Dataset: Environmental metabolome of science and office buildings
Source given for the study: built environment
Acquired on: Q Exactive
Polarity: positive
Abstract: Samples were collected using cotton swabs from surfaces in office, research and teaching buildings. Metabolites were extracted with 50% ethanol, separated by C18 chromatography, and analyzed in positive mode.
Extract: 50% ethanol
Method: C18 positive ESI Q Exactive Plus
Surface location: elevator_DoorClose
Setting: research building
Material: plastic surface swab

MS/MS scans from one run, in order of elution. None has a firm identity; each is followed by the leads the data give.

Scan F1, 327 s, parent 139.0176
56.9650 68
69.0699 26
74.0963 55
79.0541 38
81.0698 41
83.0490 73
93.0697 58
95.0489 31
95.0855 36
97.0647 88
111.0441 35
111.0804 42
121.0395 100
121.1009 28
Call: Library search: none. No formula scored well.

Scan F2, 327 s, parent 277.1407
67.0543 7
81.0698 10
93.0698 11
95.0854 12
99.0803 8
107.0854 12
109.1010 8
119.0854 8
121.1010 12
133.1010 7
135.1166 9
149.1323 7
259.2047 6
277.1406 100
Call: C14H22NaO4+; most likely C14H22O4 as [M+Na]+. No structure assigned.
Annotated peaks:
- 67.0543 = C5H7+
- 81.0698 = C6H9+
- 93.0698 = C7H9+
- 95.0854 = C7H11+
- 99.0803 = C6H11O+
- 107.0854 = C8H11+
- 109.1010 = C8H13+
- 119.0854 = C9H11+
- 121.1010 = C9H13+
- 133.1010 = C10H13+
- 135.1166 = C10H15+
- 149.1323 = C11H17+
- 277.1406 = precursor

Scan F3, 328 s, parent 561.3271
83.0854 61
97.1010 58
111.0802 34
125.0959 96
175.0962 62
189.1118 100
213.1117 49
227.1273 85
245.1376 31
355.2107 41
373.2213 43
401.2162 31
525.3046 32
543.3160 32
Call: Ion formula probably C28H49O11+.
Annotated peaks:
- 83.0854 = C6H11+
- 97.1010 = C7H13+
- 111.0802 = C7H11O+
- 125.0959 = C8H13O+
- 175.0962 = C8H15O4+
- 189.1118 = C9H17O4+
- 213.1117 = C11H17O4+
- 227.1273 = C12H19O4+
- 245.1376 = C12H21O5+
- 355.2107 = C19H31O6+
- 373.2213 = C19H33O7+
- 401.2162 = C20H33O8+
- 525.3046 = C28H45O9+
- 543.3160 = C28H47O10+

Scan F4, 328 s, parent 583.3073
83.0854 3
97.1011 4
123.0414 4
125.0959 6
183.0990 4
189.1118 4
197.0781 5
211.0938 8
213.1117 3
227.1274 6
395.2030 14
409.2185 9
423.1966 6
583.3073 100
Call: Ion formula probably C28H48NaO11+.
Annotated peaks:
- 83.0854 = C6H11+
- 97.1011 = C7H13+
- 123.0414 = C5H8NaO2+
- 125.0959 = C8H13O+
- 183.0990 = C8H16NaO3+
- 189.1118 = C9H17O4+
- 197.0781 = C8H14NaO4+
- 211.0938 = C9H16NaO4+
- 213.1117 = C11H17O4+
- 227.1274 = C12H19O4+
- 395.2030 = C19H32NaO7+
- 409.2185 = C20H34NaO7+
- 583.3073 = precursor

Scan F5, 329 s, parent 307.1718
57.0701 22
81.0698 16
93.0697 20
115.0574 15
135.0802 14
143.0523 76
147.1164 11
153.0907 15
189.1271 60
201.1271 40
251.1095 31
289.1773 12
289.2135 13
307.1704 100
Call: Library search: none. Ranked ion formulas (unconfirmed): C18H27O2S+, score 0.63. Assuming C18H27O2S+: peaks explained: 251.1095 C14H19O2S+, 201.1271 C14H17O+, 189.1271 C13H17O+, 153.0907 C9H13O2+, 147.1164 C11H15+, 143.0523 C7H11OS+, 135.0802 C9H11O+, 115.0574 C6H11S+, 93.0697 C7H9+, 81.0698 C6H9+, 57.0701 C4H9+. Precursor loses C4H8 to 251.1095.

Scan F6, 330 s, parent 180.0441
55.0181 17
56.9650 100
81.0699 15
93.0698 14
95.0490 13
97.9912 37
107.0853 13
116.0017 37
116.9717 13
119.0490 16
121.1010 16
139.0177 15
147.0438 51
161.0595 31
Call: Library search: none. No formula scored well. By mass alone: 55.0181 C3H3O+.

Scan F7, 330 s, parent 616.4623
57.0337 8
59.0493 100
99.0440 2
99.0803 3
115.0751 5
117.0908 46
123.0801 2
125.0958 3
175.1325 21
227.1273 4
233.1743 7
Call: [M+NH4]+ of C30H62O11, probably PPG (10), CC(O)COC(C)COC(C)COC(C)COC(C)COC(C)COC(C)COC(C)COC(C)COC(C)CO. Class: Organooxygen compounds.
Possible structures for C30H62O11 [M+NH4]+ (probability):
- 0.80 PPG (10), CC(O)COC(C)COC(C)COC(C)COC(C)COC(C)COC(C)COC(C)COC(C)COC(C)CO
- 0.06 CC(O)COC(C)COC(C)COC(C)COC(C)COCC(C)OCC(C)OCC(C)OCC(C)OCC(C)O
- 0.14 none of these
Annotated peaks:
- 57.0337 = C3H5O+
- 59.0493 = C3H7O+
- 115.0751 = C6H11O2+
- 117.0908 = C6H13O2+
- 175.1325 = C9H19O3+
- 233.1743 = C12H25O4+

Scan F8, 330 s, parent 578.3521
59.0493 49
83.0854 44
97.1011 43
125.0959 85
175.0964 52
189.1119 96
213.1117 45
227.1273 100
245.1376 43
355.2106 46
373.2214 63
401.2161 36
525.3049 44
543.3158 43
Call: Ion formula probably C28H52NO11+.
Annotated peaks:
- 59.0493 = C3H7O+
- 83.0854 = C6H11+
- 97.1011 = C7H13+
- 125.0959 = C8H13O+
- 175.0964 = C8H15O4+
- 189.1119 = C9H17O4+
- 213.1117 = C11H17O4+
- 227.1273 = C12H19O4+
- 245.1376 = C12H21O5+
- 355.2106 = C19H31O6+
- 373.2214 = C19H33O7+
- 401.2161 = C20H33O8+
- 525.3049 = C28H45O9+
- 543.3158 = C28H47O10+

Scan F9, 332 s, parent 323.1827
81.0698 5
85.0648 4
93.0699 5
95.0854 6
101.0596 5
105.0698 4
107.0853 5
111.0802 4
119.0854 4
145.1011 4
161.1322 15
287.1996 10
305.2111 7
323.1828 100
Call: C16H28NaO5+; most likely C16H28O5 as [M+Na]+. No structure assigned.
Annotated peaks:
- 81.0698 = C6H9+
- 85.0648 = C5H9O+
- 93.0699 = C7H9+
- 95.0854 = C7H11+
- 101.0596 = C5H9O2+
- 105.0698 = C8H9+
- 107.0853 = C8H11+
- 111.0802 = C7H11O+
- 119.0854 = C9H11+
- 145.1011 = C11H13+
- 161.1322 = C12H17+
- 323.1828 = precursor

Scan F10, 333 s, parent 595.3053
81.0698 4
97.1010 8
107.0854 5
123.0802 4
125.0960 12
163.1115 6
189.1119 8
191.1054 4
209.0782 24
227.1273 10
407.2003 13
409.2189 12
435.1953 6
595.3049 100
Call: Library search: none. No formula scored well. By mass alone: 163.1115 C11H15O+, 125.0960 C8H13O+, 123.0802 C8H11O+, 107.0854 C8H11+, 97.1010 C7H13+, 81.0698 C6H9+.

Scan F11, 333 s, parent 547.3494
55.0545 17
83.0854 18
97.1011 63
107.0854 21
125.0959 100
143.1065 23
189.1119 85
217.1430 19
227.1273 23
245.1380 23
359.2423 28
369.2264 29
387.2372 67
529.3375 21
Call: C28H51O10+; most likely C28H50O10 as [M+H]+. No structure assigned.
Annotated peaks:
- 55.0545 = C4H7+
- 83.0854 = C6H11+
- 97.1011 = C7H13+
- 107.0854 = C8H11+
- 125.0959 = C8H13O+
- 143.1065 = C8H15O2+
- 189.1119 = C9H17O4+
- 217.1430 = C11H21O4+
- 227.1273 = C12H19O4+
- 245.1380 = C12H21O5+
- 359.2423 = C19H35O6+
- 369.2264 = C20H33O6+
- 387.2372 = C20H35O7+
- 529.3375 = C28H49O9+

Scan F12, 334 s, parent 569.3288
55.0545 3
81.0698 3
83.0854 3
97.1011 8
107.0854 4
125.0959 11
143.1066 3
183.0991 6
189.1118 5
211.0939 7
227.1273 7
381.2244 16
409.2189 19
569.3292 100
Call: Ion formula probably C28H50NaO10+.
Annotated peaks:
- 55.0545 = C4H7+
- 81.0698 = C6H9+
- 83.0854 = C6H11+
- 97.1011 = C7H13+
- 107.0854 = C8H11+
- 125.0959 = C8H13O+
- 143.1066 = C8H15O2+
- 183.0991 = C8H16NaO3+
- 189.1118 = C9H17O4+
- 211.0939 = C9H16NaO4+
- 227.1273 = C12H19O4+
- 381.2244 = C19H34NaO6+
- 409.2189 = C20H34NaO7+
- 569.3292 = precursor

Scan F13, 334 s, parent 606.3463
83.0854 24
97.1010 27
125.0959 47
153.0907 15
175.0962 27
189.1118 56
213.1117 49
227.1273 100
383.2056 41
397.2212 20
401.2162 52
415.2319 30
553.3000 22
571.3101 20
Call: Ion formula probably C29H52NO12+.
Annotated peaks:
- 83.0854 = C6H11+
- 97.1010 = C7H13+
- 125.0959 = C8H13O+
- 153.0907 = C9H13O2+
- 175.0962 = C8H15O4+
- 189.1118 = C9H17O4+
- 213.1117 = C11H17O4+
- 227.1273 = C12H19O4+
- 383.2056 = C20H31O7+
- 397.2212 = C21H33O7+
- 401.2162 = C20H33O8+
- 415.2319 = C21H35O8+
- 553.3000 = C29H45O10+
- 571.3101 = C29H47O11+

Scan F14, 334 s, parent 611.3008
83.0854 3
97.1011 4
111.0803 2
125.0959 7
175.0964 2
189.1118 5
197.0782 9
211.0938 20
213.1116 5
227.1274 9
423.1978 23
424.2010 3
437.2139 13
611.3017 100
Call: Ion formula probably C29H48NaO12+.
Annotated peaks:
- 83.0854 = C6H11+
- 97.1011 = C7H13+
- 111.0803 = C7H11O+
- 125.0959 = C8H13O+
- 175.0964 = C8H15O4+
- 189.1118 = C9H17O4+
- 197.0782 = C8H14NaO4+
- 211.0938 = C9H16NaO4+
- 213.1116 = C11H17O4+
- 227.1274 = C12H19O4+
- 423.1978 = C20H32NaO8+
- 437.2139 = C21H34NaO8+
- 611.3017 = precursor

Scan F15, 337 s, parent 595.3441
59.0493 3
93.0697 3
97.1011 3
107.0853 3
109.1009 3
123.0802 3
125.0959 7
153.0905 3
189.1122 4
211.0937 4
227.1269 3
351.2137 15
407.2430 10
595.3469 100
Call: Ion formula probably C30H52NaO10+. This ion alone may not settle the call.
Annotated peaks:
- 59.0493 = C3H7O+
- 93.0697 = C7H9+
- 97.1011 = C7H13+
- 107.0853 = C8H11+
- 109.1009 = C8H13+
- 123.0802 = C8H11O+
- 125.0959 = C8H13O+
- 153.0905 = C9H13O2+
- 189.1122 = C9H17O4+
- 211.0937 = C9H16NaO4+
- 227.1269 = C12H19O4+
- 351.2137 = C18H32NaO5+
- 407.2430 = C23H35O6+
- 595.3469 = precursor

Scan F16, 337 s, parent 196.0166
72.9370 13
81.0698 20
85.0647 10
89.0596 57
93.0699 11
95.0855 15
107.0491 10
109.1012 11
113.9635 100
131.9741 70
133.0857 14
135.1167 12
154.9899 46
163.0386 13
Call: Likely iron adduct ion: FeC6H10N3O+.

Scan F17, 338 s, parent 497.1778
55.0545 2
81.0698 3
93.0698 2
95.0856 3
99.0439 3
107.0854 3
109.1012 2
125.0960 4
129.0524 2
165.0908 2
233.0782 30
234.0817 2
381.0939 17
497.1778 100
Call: Ion formula probably C25H30NaO9+. A better scan would help confirm this.
Annotated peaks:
- 55.0545 = C4H7+
- 81.0698 = C6H9+
- 93.0698 = C7H9+
- 95.0856 = C7H11+
- 99.0439 = C5H7O2+
- 107.0854 = C8H11+
- 109.1012 = C8H13+
- 125.0960 = C8H13O+
- 129.0524 = C4H10NaO3+
- 165.0908 = C10H13O2+
- 233.0782 = C11H14NaO4+
- 381.0939 = C19H18NaO7+
- 497.1778 = precursor

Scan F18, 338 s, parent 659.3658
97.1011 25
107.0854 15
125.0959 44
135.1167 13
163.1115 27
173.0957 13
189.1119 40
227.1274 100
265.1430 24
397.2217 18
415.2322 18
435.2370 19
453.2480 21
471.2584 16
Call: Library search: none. Ranked ion formulas (unconfirmed): C32H56N2O10P+, score 0.36. By mass alone: 163.1115 C11H15O+, 135.1167 C10H15+, 125.0959 C8H13O+, 107.0854 C8H11+, 97.1011 C7H13+.

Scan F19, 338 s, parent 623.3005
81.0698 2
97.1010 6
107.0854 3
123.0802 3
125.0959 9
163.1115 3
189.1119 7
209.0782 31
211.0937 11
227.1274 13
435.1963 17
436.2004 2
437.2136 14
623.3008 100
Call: Ion formula probably C30H48NaO12+.
Annotated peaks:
- 81.0698 = C6H9+
- 97.1010 = C7H13+
- 107.0854 = C8H11+
- 123.0802 = C8H11O+
- 125.0959 = C8H13O+
- 163.1115 = C11H15O+
- 189.1119 = C9H17O4+
- 209.0782 = C9H14NaO4+
- 211.0937 = C9H16NaO4+
- 227.1274 = C12H19O4+
- 437.2136 = C21H34NaO8+
- 623.3008 = precursor

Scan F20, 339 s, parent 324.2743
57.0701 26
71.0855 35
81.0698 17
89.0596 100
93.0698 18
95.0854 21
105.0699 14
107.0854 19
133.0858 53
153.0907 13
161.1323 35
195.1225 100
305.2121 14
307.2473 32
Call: Tentatively CCCCCCCCOCCOCCOCCOCCO (C16H34O5, [M+NH4]+). Class: Organooxygen compounds.
Possible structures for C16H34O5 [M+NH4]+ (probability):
- 0.62 CCCCCCCCOCCOCCOCCOCCO
- 0.38 none of these
Annotated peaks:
- 57.0701 = C4H9+
- 71.0855 = C5H11+
- 81.0698 = C6H9+
- 89.0596 = C4H9O2+
- 93.0698 = C7H9+
- 95.0854 = C7H11+
- 105.0699 = C8H9+
- 107.0854 = C8H11+
- 133.0858 = C6H13O3+
- 153.0907 = C9H13O2+
- 161.1323 = C12H17+
- 195.1225 = C8H19O5+
- 307.2473 = C16H35O5+

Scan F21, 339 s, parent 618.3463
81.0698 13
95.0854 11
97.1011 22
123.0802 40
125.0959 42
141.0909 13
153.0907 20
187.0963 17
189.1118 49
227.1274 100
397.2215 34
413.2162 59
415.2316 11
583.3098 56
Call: Ion formula probably C30H52NO12+. This ion alone may not settle the call.
Annotated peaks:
- 81.0698 = C6H9+
- 95.0854 = C7H11+
- 97.1011 = C7H13+
- 123.0802 = C8H11O+
- 125.0959 = C8H13O+
- 141.0909 = C8H13O2+
- 153.0907 = C9H13O2+
- 187.0963 = C9H15O4+
- 189.1118 = C9H17O4+
- 227.1274 = C12H19O4+
- 397.2215 = C21H33O7+
- 413.2162 = C21H33O8+
- 415.2316 = C21H35O8+
- 583.3098 = C30H47O11+

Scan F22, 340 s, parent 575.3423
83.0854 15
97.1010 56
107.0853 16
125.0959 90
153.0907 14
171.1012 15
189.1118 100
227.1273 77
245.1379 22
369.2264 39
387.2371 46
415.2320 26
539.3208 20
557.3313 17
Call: Ion formula probably C29H51O11+.
Annotated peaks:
- 83.0854 = C6H11+
- 97.1010 = C7H13+
- 107.0853 = C8H11+
- 125.0959 = C8H13O+
- 153.0907 = C9H13O2+
- 171.1012 = C9H15O3+
- 189.1118 = C9H17O4+
- 227.1273 = C12H19O4+
- 245.1379 = C12H21O5+
- 369.2264 = C20H33O6+
- 387.2371 = C20H35O7+
- 415.2320 = C21H35O8+
- 539.3208 = C29H47O9+
- 557.3313 = C29H49O10+

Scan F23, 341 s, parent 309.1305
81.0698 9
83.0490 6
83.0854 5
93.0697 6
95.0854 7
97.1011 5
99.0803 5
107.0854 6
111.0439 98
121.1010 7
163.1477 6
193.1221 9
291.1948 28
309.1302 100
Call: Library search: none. Ranked ion formulas (unconfirmed): C14H22NaO6+, score 0.08. By mass alone: 121.1010 C9H13+, 111.0439 C6H7O2+, 107.0854 C8H11+, 99.0803 C6H11O+, 95.0854 C7H11+, 93.0697 C7H9+, 83.0854 C6H11+, 83.0490 C5H7O+, 81.0698 C6H9+.

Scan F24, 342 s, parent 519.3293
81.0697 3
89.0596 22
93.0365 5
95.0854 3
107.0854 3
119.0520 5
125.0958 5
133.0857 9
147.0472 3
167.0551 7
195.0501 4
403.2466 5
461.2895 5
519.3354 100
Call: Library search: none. Ranked ion formulas (unconfirmed): C30H47O7+, score 0.54. The first would be C30H46O7 as [M+H]+. Assuming C30H47O7+: fragment formulas: 461.2895 C27H41O6+, 403.2466 C24H35O5+, 195.0501 C6H11O7+, 167.0551 C5H11O6+, 125.0958 C8H13O+, 107.0854 C8H11+, 95.0854 C7H11+, 81.0697 C6H9+.

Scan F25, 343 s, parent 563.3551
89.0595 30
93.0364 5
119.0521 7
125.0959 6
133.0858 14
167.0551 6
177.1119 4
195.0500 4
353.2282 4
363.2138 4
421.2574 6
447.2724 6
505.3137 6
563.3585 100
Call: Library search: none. No formula scored well. By mass alone: 133.0858 C6H13O3+, 125.0959 C8H13O+, 89.0595 C4H9O2+. Possible markers: 133.0858 (polyethylene glycol unit), 89.0595 (polyethylene glycol unit).

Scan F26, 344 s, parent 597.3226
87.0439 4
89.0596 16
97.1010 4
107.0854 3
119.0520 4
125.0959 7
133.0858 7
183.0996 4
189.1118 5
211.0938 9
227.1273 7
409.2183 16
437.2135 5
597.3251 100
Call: C29H50NaO11+; most likely C29H50O11 as [M+Na]+. No structure assigned. A better scan would help confirm this.
Annotated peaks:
- 87.0439 = C4H7O2+
- 89.0596 = C4H9O2+
- 97.1010 = C7H13+
- 107.0854 = C8H11+
- 125.0959 = C8H13O+
- 133.0858 = C6H13O3+
- 183.0996 = C8H16NaO3+
- 189.1118 = C9H17O4+
- 211.0938 = C9H16NaO4+
- 227.1273 = C12H19O4+
- 409.2183 = C20H34NaO7+
- 437.2135 = C21H34NaO8+
- 597.3251 = precursor

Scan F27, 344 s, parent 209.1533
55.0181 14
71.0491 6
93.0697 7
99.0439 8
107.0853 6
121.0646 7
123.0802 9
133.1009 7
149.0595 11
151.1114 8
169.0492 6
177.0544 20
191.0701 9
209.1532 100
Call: Composition C13H21O2+; not identified further.
Annotated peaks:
- 55.0181 = C3H3O+
- 71.0491 = C4H7O+
- 93.0697 = C7H9+
- 99.0439 = C5H7O2+
- 107.0853 = C8H11+
- 121.0646 = C8H9O+
- 123.0802 = C8H11O+
- 133.1009 = C10H13+
- 151.1114 = C10H15O+
- 209.1532 = precursor

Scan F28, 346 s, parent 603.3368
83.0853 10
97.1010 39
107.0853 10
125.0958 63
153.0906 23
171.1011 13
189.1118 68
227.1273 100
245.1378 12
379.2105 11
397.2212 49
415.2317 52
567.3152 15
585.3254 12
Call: Ion formula probably C30H51O12+.
Annotated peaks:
- 83.0853 = C6H11+
- 97.1010 = C7H13+
- 107.0853 = C8H11+
- 125.0958 = C8H13O+
- 153.0906 = C9H13O2+
- 171.1011 = C9H15O3+
- 189.1118 = C9H17O4+
- 227.1273 = C12H19O4+
- 245.1378 = C12H21O5+
- 379.2105 = C21H31O6+
- 397.2212 = C21H33O7+
- 415.2317 = C21H35O8+
- 567.3152 = C30H47O10+
- 585.3254 = C30H49O11+

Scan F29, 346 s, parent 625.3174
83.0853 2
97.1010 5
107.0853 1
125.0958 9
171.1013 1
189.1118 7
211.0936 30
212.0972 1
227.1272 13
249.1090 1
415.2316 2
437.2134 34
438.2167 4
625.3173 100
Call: Ion formula probably C30H50NaO12+.
Annotated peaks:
- 83.0853 = C6H11+
- 97.1010 = C7H13+
- 107.0853 = C8H11+
- 125.0958 = C8H13O+
- 189.1118 = C9H17O4+
- 211.0936 = C9H16NaO4+
- 227.1272 = C12H19O4+
- 249.1090 = C12H18NaO4+
- 415.2316 = C21H35O8+
- 437.2134 = C21H34NaO8+
- 625.3173 = precursor
